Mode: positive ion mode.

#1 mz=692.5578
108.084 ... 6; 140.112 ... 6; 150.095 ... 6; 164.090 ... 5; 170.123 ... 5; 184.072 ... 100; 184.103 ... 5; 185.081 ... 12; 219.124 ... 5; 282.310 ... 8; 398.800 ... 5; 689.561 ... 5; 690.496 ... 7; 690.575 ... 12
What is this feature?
Composition C38H79NO7P+; not identified further. Eluted at 623 s.

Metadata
Sample origin: Homo sapiens
Instrument: maXis
Preparation in this study: Sputum metabolites extracted with ethyl acetate and methanol; LC-MS/MS on a maXis qTOF; molecular networking in GNPS.
Clinical group: cystic fibrosis
Material: sputum
Dataset: Rapid Response CF94
Accession: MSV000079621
